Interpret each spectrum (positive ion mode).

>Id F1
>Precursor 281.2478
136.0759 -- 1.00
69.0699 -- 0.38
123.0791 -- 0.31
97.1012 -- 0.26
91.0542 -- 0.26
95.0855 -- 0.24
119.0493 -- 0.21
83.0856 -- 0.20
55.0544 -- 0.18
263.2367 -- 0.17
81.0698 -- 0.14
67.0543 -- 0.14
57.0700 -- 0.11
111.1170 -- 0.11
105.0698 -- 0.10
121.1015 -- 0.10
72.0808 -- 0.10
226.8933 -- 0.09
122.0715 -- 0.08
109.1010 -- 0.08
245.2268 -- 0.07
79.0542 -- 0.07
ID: Composition C18H33O2+; not identified further. Eluted at 2.0 min.
Peaks: 55.0544: C4H7+; 57.0700: C4H9+; 67.0543: C5H7+; 69.0699: C5H9+; 79.0542: C6H7+; 81.0698: C6H9+; 83.0856: C6H11+ loss of C12H22O2; 91.0542: C7H7+ loss of C11H26O2; 95.0855: C7H11+ loss of C11H22O2; 97.1012: C7H13+ loss of C11H20O2; 105.0698: C8H9+ loss of C10H24O2; 109.1010: C8H13+ loss of C10H20O2; 111.1170: C8H15+ loss of C10H18O2; 121.1015: C9H13+ loss of C9H20O2; 245.2268: C18H29+ loss of 2 H2O; 263.2367: C18H31O+ loss of H2O

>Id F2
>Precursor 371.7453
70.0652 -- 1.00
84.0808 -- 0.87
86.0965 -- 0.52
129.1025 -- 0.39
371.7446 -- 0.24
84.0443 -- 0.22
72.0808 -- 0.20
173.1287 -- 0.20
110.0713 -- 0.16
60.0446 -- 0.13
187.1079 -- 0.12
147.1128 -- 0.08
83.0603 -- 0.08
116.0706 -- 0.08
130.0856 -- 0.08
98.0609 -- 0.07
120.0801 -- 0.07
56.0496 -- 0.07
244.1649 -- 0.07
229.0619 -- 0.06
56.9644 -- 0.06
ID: By mass alone: 147.1128 C6H15N2O2+, 129.1025 C6H13N2O+, 116.0706 C5H10NO2+, 110.0713 C5H8N3+, 86.0965 C5H12N+, 84.0808 C5H10N+, 84.0443 C4H6NO+, 83.0603 C4H7N2+, 72.0808 C4H10N+, 70.0652 C4H8N+, 60.0446 C2H6NO+, 56.0496 C3H6N+. Commonly read as 110.0713 (histidine immonium), 86.0965 (leucine or isoleucine immonium), 84.0808 (lysine or pipecolate immonium), though other structures fit. Eluted at 3.1 min.

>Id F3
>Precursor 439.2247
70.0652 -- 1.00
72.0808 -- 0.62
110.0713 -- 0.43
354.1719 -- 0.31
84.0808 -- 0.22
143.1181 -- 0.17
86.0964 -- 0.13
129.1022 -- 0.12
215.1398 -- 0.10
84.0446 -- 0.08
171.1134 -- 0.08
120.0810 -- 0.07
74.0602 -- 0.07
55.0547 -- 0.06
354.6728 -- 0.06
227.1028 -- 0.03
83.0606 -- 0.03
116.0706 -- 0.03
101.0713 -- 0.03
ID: By mass alone: 143.1181 C7H15N2O+, 129.1022 C6H13N2O+, 120.0810 C8H10N+, 110.0713 C5H8N3+, 86.0964 C5H12N+, 84.0808 C5H10N+, 84.0446 C4H6NO+, 74.0602 C3H8NO+, 72.0808 C4H10N+, 70.0652 C4H8N+, 55.0547 C4H7+. Commonly read as 110.0713 (histidine immonium), 84.0808 (lysine or pipecolate immonium), 70.0652 (proline immonium), though other structures fit. Eluted at 3.2 min.

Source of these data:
Organism or sample type: Mus musculus
Instrument: Q Exactive
This injection: extract: 70% methanol; material: cecum
Study: BAAT knockout mouse metabolome
